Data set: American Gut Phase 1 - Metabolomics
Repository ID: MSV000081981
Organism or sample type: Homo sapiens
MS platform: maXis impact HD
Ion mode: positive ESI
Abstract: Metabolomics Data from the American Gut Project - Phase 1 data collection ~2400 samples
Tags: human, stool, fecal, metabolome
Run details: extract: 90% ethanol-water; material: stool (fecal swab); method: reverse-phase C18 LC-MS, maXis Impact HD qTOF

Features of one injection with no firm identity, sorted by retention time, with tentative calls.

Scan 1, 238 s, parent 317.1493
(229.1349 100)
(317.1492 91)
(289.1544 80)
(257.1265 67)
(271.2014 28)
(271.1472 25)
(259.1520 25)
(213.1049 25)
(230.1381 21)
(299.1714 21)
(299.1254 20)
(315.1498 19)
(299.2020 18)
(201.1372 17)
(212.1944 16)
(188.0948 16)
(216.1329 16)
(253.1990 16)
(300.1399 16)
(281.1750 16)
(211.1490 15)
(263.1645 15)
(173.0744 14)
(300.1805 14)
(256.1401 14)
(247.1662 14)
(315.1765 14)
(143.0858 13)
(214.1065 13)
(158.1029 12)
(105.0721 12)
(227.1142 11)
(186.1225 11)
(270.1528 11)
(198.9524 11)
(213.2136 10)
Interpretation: Ion C17H21N2O4+, likely [M+H]+ of C17H20N2O4; structure open.

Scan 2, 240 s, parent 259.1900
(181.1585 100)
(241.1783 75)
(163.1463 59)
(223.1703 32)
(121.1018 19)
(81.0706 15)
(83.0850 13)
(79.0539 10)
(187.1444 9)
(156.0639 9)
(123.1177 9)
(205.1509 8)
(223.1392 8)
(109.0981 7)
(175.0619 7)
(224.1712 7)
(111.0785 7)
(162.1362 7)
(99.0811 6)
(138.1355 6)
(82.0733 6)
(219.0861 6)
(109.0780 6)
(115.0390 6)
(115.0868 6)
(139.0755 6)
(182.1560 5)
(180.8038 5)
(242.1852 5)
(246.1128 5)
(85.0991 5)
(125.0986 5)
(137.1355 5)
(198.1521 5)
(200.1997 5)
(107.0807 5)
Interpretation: Ion C14H27O4+, likely [M+H]+ of C14H26O4; structure open.

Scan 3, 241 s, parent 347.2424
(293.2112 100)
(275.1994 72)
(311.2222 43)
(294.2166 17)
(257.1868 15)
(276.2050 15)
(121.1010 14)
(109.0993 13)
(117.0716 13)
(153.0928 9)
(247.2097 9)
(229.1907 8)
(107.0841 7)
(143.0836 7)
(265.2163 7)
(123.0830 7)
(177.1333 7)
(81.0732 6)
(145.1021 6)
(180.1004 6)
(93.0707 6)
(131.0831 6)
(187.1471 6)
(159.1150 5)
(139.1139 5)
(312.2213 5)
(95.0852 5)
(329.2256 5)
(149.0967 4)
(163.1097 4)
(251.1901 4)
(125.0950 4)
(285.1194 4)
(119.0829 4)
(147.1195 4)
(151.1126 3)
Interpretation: Ion C18H35O6+, likely [M+H]+ of C18H34O6; structure open. This scan alone may not settle the call.
Annotated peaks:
  93.0707: C7H9+
  95.0852: C7H11+
  121.1010: C9H13+
  149.0967: C10H13O+
  187.1471: C14H19+
  265.2163: C17H29O2+
  275.1994: C18H27O2+
  293.2112: C18H29O3+
  311.2222: C18H31O4+
Ranked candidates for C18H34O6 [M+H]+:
  Phloionic acid, O=C(O)CCCCCCCC(O)C(O)CCCCCCCC(=O)O: 0.32
  13-(2,3-dihydroxycyclopentyl)-6,7-dihydroxytridecanoic acid, O=C(O)CCCCC(O)C(O)CCCCCCC1CCC(O)C1O: 0.03
  CCCCCC(O)C(O)C1OC1C(O)CCCCCCCC(=O)O: 0.03
  other: 0.62

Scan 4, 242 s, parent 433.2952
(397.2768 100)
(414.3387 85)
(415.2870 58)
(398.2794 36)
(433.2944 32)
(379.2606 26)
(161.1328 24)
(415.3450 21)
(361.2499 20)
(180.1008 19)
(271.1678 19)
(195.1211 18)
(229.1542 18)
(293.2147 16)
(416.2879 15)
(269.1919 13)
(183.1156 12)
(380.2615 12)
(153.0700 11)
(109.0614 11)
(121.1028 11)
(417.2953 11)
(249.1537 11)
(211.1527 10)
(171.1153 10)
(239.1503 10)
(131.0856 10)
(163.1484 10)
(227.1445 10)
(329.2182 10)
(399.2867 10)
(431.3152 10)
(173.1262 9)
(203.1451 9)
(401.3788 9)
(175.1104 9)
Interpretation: Tentative composition C26H41O5+.

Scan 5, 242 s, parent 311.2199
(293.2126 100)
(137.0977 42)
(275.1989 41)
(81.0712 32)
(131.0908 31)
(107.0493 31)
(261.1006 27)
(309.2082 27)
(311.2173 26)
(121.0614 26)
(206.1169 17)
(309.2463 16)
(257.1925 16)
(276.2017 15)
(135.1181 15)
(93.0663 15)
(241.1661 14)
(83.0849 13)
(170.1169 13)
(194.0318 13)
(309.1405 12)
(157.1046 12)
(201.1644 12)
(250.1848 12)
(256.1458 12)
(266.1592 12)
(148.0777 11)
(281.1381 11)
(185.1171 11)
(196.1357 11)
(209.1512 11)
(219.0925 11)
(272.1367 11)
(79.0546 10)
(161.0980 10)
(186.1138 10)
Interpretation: Tentative composition C18H31O4+. This scan alone may not settle the call. Much of the strong signal is not assigned to this ion.

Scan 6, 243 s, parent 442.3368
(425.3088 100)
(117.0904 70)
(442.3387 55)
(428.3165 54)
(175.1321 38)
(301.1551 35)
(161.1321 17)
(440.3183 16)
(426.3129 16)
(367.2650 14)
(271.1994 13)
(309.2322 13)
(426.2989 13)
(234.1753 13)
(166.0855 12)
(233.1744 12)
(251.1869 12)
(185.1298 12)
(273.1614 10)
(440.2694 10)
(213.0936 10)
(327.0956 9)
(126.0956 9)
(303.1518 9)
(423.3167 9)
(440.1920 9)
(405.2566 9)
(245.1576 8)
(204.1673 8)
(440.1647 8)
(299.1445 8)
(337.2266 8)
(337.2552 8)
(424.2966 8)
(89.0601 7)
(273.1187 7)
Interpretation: [M+NH4]+ of C21H44O8; best candidate, uncertain: PPG (7), CC(O)COC(C)COC(C)COC(C)COC(C)COC(C)COC(C)CO. Class: Organooxygen compounds.
Annotated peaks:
  89.0601: C4H9O2+
  117.0904: C6H13O2+
  161.1321: C12H17+
  166.0855: C9H12NO2+
  175.1321: C9H19O3+
  233.1744: C12H25O4+
  425.3088: C21H45O8+
  442.3387: C21H48NO8+ (precursor)
Ranked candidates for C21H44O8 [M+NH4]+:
  PPG (7), CC(O)COC(C)COC(C)COC(C)COC(C)COC(C)COC(C)CO: 0.52
  other: 0.48

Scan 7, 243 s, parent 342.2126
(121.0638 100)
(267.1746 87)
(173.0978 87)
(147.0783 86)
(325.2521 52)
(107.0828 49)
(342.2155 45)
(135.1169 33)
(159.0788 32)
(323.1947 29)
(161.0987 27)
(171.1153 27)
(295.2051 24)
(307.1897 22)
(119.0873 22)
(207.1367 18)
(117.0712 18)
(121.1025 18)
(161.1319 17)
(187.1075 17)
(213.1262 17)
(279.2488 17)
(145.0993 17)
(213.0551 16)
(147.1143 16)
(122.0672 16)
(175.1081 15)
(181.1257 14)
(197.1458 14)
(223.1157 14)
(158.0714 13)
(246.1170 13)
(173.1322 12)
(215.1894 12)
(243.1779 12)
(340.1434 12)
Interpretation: Fragments with one fitting formula: 135.1169 C10H15+. No confident formula. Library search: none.

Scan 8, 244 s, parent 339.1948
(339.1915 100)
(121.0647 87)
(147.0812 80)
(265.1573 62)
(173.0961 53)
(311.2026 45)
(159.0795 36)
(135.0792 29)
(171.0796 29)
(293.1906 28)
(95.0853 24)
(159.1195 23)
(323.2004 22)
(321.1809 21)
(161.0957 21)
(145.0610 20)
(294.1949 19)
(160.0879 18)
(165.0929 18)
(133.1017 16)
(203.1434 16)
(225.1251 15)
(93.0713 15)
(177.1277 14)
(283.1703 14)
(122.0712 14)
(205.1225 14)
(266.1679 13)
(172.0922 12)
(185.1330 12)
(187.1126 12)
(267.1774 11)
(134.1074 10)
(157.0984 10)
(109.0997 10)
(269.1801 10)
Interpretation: Mass differences fit CH2O2 to 293.1906. Fragments with one fitting formula: 133.1017 C10H13+, 122.0712 C6H8N3+, 121.0647 C8H9O+, 95.0853 C7H11+. No confident formula. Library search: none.

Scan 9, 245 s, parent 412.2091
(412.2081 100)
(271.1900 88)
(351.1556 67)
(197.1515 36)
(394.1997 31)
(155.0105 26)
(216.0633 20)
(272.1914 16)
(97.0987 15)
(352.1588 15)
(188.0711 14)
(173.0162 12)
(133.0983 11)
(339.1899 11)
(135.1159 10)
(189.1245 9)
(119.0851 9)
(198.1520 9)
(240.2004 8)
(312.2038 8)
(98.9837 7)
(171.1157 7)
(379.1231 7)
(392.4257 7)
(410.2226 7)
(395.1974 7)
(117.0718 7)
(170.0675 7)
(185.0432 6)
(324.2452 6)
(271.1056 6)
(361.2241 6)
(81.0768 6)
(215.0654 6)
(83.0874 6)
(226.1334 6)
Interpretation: Tentative composition C17H35NO8P+.
Annotated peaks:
  98.9837: H4O4P+
  119.0851: C9H11+
  135.1159: C10H15+
  155.0105: C3H8O5P+
  171.1157: C13H15+
  185.0432: C8H9O5+
  188.0711: C11H10NO2+
  216.0633: C5H15NO6P+
  271.1900: C15H27O4+
  351.1556: C15H28O7P+
  394.1997: C17H33NO7P+
  412.2081: C17H35NO8P+ (precursor)
Ranked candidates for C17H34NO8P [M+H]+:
  CCCCCC(=O)OCC(COP(=O)(O)OCCN)OC(=O)CCCCC: 0.28
  other: 0.72

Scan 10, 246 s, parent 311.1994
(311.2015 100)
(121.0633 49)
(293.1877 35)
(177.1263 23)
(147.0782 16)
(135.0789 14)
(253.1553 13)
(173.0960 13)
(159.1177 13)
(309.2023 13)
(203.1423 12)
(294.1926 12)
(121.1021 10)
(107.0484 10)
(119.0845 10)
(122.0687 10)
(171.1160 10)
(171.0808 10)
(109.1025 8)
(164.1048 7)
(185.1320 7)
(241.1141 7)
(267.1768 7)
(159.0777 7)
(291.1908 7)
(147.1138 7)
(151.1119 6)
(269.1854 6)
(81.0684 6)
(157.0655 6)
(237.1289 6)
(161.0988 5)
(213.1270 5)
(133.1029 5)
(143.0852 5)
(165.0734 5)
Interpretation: Composition C21H27O2+; not identified further. This scan alone may not settle the call.

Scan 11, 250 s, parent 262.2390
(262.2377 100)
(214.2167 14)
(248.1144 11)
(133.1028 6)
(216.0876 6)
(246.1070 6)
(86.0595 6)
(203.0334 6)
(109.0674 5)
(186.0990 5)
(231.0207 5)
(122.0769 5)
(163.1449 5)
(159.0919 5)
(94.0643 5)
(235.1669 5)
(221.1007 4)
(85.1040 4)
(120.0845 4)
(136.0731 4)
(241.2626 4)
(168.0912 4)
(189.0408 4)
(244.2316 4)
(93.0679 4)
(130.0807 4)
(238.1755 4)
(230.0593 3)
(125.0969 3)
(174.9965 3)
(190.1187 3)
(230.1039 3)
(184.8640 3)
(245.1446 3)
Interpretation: No confident formula. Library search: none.

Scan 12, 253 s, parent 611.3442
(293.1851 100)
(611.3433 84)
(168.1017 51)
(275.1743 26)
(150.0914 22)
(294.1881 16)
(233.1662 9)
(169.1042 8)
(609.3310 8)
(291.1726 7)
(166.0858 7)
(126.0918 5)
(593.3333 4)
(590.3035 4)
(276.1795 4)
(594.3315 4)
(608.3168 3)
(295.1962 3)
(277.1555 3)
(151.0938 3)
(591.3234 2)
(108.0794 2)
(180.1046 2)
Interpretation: Ion C33H47N4O7+, likely [M+H]+ of C33H46N4O7; structure open.
Annotated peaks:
  126.0918: C7H12NO+
  150.0914: C9H12NO+
  166.0858: C9H12NO2+
  168.1017: C9H14NO2+
  275.1743: C16H23N2O2+
  293.1851: C16H25N2O3+
  593.3333: C33H45N4O6+
  611.3433: C33H47N4O7+ (precursor)

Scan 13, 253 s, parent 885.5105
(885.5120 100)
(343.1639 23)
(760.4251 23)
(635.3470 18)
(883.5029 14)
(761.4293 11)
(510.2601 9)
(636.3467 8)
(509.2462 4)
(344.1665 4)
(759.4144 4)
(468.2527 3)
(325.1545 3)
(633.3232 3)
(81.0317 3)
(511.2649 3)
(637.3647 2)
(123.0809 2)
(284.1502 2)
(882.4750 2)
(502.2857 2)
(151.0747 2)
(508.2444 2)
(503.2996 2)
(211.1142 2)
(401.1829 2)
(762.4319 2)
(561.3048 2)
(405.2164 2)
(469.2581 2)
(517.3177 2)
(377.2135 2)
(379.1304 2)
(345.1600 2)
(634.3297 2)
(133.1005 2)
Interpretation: Fragments with one fitting formula: 133.1005 C10H13+, 123.0809 C8H11O+. No confident formula. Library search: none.

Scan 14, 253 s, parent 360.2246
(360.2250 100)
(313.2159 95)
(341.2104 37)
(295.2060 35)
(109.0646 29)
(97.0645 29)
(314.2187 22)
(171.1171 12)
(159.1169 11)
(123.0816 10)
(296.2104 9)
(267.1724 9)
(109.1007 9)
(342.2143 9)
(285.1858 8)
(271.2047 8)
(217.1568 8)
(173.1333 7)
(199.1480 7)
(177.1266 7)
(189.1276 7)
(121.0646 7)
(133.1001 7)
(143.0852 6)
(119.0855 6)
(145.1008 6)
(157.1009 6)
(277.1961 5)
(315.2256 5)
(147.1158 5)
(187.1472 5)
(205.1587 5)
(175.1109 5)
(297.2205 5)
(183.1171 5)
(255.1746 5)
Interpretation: Fragments with one fitting formula: 159.1169 C12H15+, 157.1009 C12H13+, 145.1008 C11H13+, 143.0852 C11H11+, 121.0646 C8H9O+, 119.0855 C9H11+, 109.1007 C8H13+, 109.0646 C7H9O+, 97.0645 C6H9O+. No confident formula. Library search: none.

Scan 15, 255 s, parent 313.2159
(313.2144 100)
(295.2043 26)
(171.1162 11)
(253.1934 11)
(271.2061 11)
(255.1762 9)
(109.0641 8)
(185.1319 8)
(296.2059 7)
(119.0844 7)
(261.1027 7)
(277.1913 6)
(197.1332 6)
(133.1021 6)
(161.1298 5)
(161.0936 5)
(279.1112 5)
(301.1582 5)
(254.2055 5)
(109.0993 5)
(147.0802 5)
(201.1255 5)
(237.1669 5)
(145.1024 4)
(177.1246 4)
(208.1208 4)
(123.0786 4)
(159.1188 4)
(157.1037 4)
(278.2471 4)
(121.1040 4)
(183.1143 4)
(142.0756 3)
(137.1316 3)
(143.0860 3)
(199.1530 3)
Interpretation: Composition C21H29O2+; not identified further.

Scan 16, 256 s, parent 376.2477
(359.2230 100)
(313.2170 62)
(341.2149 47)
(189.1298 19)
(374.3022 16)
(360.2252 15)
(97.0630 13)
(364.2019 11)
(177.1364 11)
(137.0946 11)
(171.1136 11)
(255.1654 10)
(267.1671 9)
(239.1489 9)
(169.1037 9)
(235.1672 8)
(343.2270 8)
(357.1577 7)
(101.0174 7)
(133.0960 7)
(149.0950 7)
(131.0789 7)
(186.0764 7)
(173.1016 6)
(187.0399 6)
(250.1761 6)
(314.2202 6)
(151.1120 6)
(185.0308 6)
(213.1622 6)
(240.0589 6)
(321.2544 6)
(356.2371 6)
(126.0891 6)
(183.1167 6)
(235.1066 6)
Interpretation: Composition C22H34NO4+; not identified further.
